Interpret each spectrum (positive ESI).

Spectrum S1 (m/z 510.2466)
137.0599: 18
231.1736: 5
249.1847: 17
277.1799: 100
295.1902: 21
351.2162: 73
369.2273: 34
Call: Tentative formulas, best first: C27H37NNaO7+, score 0.53; C29H36NO7+, score 0.08. Top candidate: [M+Na]+ of C27H37NO7. If C27H37NNaO7+: peaks explained: 295.1902 C17H27O4+, 277.1799 C17H25O3+, 249.1847 C16H25O2+, 137.0599 C8H9O2+. It comes off at 5.5 min.

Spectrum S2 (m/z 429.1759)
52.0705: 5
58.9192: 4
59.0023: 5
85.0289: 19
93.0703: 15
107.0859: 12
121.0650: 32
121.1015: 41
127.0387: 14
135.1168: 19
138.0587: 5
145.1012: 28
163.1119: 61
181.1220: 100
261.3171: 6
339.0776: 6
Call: Ion C20H29O10+, likely [M+H]+ of C20H28O10; structure open. It comes off at 5.5 min.
Annotated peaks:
  181.1220 C11H17O2+
  163.1119 C11H15O+
  145.1012 C11H13+
  135.1168 C10H15+
  127.0387 C6H7O3+
  121.1015 C9H13+
  121.0650 C8H9O+
  107.0859 C8H11+
  93.0703 C7H9+
  85.0289 C4H5O2+

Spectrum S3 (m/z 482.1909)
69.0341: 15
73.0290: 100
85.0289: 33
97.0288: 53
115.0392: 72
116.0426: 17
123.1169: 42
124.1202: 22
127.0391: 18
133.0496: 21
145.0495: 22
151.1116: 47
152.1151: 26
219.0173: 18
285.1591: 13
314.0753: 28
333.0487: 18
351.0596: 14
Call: Fragments with one fitting formula: 127.0391 C6H7O3+, 123.1169 C9H15+, 115.0392 C5H7O3+, 97.0288 C5H5O2+, 85.0289 C4H5O2+, 73.0290 C3H5O2+, 69.0341 C4H5O+. It comes off at 5.5 min.

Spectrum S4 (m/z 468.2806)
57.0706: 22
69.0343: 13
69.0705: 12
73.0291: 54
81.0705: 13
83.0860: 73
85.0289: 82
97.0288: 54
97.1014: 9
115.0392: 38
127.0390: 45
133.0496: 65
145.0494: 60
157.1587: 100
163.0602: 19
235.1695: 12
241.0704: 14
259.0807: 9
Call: Tentatively CC(C)=CCCC(C)CCOC1OC(COC2OCC(O)C(O)C2O)C(O)C(O)C1O or a related isomer (C21H38O10, [M+NH4]+). It comes off at 5.7 min.
Annotated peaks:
  241.0704 C11H13O6+
  235.1695 C15H23O2+
  163.0602 C6H11O5+
  157.1587 C10H21O+
  145.0494 C6H9O4+
  133.0496 C5H9O4+
  127.0390 C6H7O3+
  115.0392 C5H7O3+
  97.1014 C7H13+
  97.0288 C5H5O2+
  85.0289 C4H5O2+
  83.0860 C6H11+
  81.0705 C6H9+
  73.0291 C3H5O2+
  69.0705 C5H9+
  69.0343 C4H5O+
  57.0706 C4H9+
Candidates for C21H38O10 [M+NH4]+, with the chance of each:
  CC(C)=CCCC(C)CCOC1OC(COC2OCC(O)C(O)C2O)C(O)C(O)C1O (18%)
  not listed (82%)

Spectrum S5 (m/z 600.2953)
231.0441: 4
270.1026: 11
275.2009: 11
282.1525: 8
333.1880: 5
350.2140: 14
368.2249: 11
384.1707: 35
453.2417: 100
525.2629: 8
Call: Ion C28H46N3O9S+, likely [M+H]+ of C28H45N3O9S; structure open. Likely class: Carboxylic acids and derivatives. Another ion of the same compound would help confirm this. It comes off at 6.1 min.
Annotated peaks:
  525.2629 C26H41N2O7S+ (C2H5NO2 lost)
  453.2417 C23H37N2O5S+
  384.1707 C15H30NO8S+
  368.2249 C20H34NO3S+
  350.2140 C20H32NO2S+
  333.1880 C20H29O2S+
  282.1525 C15H24NO2S+
  275.2009 C18H27O2+
  270.1026 C18H12N3+

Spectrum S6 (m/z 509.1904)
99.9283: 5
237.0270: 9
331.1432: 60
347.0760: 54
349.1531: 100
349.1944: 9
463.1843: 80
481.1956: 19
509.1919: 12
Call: Mass differences fit CO to 481.1956, CH2O2 to 463.1843. It comes off at 5.6 min.

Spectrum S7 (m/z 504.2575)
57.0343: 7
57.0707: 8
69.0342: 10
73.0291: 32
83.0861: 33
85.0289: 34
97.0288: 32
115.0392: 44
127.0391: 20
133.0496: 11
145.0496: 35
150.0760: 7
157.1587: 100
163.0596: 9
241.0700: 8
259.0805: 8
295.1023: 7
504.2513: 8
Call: Fragments with one fitting formula: 127.0391 C6H7O3+, 115.0392 C5H7O3+, 97.0288 C5H5O2+, 85.0289 C4H5O2+, 83.0861 C6H11+, 73.0291 C3H5O2+, 69.0342 C4H5O+, 57.0707 C4H9+, 57.0343 C3H5O+. It comes off at 5.9 min.

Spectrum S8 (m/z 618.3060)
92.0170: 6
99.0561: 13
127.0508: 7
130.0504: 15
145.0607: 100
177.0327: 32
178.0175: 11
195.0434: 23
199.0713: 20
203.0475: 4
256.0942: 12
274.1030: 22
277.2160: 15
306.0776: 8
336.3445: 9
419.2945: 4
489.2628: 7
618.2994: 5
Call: Tentative formulas, best first: C28H48N3O10S+, score 0.08. Fragments with one fitting formula: 145.0607 C5H9N2O3+, 130.0504 C5H8NO3+, 127.0508 C5H7N2O2+, 99.0561 C4H7N2O+. It comes off at 5.4 min.

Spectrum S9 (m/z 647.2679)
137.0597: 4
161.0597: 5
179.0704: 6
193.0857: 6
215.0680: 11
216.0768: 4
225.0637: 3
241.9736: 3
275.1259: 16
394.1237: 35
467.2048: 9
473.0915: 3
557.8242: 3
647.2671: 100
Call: Tentative composition C31H44NaO13+. It comes off at 6.2 min.
Annotated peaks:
  647.2671 precursor
  467.2048 C25H32NaO7+
  394.1237 C17H23NaO9+•
  275.1259 C14H20NaO4+
  216.0768 C11H13NaO3+•
  215.0680 C11H12NaO3+
  193.0857 C11H13O3+
  179.0704 C10H11O3+
  161.0597 C10H9O2+
  137.0597 C8H9O2+

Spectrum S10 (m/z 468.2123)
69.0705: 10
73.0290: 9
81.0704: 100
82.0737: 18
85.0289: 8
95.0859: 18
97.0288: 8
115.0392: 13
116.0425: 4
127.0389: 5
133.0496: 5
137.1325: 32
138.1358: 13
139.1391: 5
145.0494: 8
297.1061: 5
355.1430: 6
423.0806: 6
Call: Tentative formulas, best first: C25H30N3O6+, score 0.43. Fragments with one fitting formula: 137.1325 C10H17+, 115.0392 C5H7O3+, 97.0288 C5H5O2+, 95.0859 C7H11+, 85.0289 C4H5O2+, 81.0704 C6H9+, 73.0290 C3H5O2+, 69.0705 C5H9+. It comes off at 5.5 min.

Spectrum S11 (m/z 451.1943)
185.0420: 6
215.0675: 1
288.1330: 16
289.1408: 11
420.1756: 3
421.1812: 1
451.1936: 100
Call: Tentatively CCCCOCC=Cc1cc(OC)c(OC2OC(CO)C(O)C(O)C2O)c(OC)c1 or a related isomer (C21H32O9, [M+Na]+). Likely class: Organooxygen compounds. It comes off at 6.1 min.
Annotated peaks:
  451.1936 precursor
  420.1756 C20H29NaO8+•
  289.1408 C15H22NaO4+
  288.1330 C15H21NaO4+•
  215.0675 C11H12NaO3+
  185.0420 C6H10NaO5+
Candidates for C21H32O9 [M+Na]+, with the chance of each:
  CCCCOCC=Cc1cc(OC)c(OC2OC(CO)C(O)C(O)C2O)c(OC)c1 (65%)
  not listed (35%)

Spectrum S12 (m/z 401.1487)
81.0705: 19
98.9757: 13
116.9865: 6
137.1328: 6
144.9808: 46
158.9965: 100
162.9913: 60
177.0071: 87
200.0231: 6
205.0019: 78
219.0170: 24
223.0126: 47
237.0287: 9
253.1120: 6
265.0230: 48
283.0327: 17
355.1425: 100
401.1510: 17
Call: Fragments with one fitting formula: 137.1328 C10H17+, 81.0705 C6H9+. It comes off at 5.9 min.

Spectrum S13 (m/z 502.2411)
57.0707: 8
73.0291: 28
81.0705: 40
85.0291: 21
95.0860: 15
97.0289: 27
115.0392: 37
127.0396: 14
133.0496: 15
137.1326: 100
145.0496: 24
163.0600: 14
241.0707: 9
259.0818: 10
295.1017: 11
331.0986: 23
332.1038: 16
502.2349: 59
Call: Fragments with one fitting formula: 137.1326 C10H17+, 127.0396 C6H7O3+, 115.0392 C5H7O3+, 97.0289 C5H5O2+, 95.0860 C7H11+, 85.0291 C4H5O2+, 81.0705 C6H9+, 73.0291 C3H5O2+, 57.0707 C4H9+. It comes off at 5.7 min.

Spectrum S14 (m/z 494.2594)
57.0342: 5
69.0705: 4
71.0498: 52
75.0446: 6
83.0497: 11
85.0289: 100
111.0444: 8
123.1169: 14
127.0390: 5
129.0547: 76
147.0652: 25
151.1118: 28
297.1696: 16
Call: Tentatively CC(C)=CCCC(C)=CC(=O)OC1OC(COC2OC(C)C(O)C(O)C2O)C(O)C(O)C1O or a related isomer (C22H36O11, [M+NH4]+). It comes off at 5.5 min.
Annotated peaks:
  297.1696 C16H25O5+
  151.1118 C10H15O+
  147.0652 C6H11O4+
  129.0547 C6H9O3+
  127.0390 C6H7O3+
  123.1169 C9H15+
  111.0444 C6H7O2+
  85.0289 C4H5O2+
  83.0497 C5H7O+
  75.0446 C3H7O2+
  71.0498 C4H7O+
  69.0705 C5H9+
  57.0342 C3H5O+
Candidates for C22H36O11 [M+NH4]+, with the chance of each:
  CC(C)=CCCC(C)=CC(=O)OC1OC(COC2OC(C)C(O)C(O)C2O)C(O)C(O)C1O (22%)
  not listed (78%)

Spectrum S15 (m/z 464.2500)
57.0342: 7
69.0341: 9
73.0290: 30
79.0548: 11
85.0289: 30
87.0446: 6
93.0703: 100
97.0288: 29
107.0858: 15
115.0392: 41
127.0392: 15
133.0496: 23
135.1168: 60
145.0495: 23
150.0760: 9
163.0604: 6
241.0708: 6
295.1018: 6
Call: Tentatively CC1(C)C2C=C(COC3OC(COC4OCC(O)(CO)C4O)C(O)C(O)C3O)CC1C2 or a related isomer (C21H34O10, [M+NH4]+). Likely class: Prenol lipids. It comes off at 5.3 min.
Annotated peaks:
  295.1018 C11H19O9+
  241.0708 C11H13O6+
  163.0604 C6H11O5+
  150.0760 C5H12NO4+
  145.0495 C6H9O4+
  135.1168 C10H15+
  133.0496 C5H9O4+
  127.0392 C6H7O3+
  115.0392 C5H7O3+
  107.0858 C8H11+
  97.0288 C5H5O2+
  93.0703 C7H9+
  87.0446 C4H7O2+
  85.0289 C4H5O2+
  79.0548 C6H7+
  73.0290 C3H5O2+
  69.0341 C4H5O+
  57.0342 C3H5O+
Candidates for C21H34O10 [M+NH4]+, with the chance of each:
  CC1(C)C2CC=C(COC3OC(COC4OCC(O)(CO)C4O)C(O)C(O)C3O)C1C2 (7%)
  CC1(C)C2CC=C(COC3OC(COC4OC(CO)C(O)C4O)C(O)C(O)C3O)C1C2 (6%)
  CC1(C)C2C=C(COC3OC(COC4OCC(O)(CO)C4O)C(O)C(O)C3O)CC1C2 (6%)
  CC1(C)C2CC=C(COC3OC(COC4OCC(O)C(O)C4O)C(O)C(O)C3O)C1C2 (5%)
  not listed (76%)

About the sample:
Species: Pelargonium
Instrument: Orbitrap Fusion
Run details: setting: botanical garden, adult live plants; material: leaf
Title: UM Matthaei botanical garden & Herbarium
Keywords: Plant peptides
Accession: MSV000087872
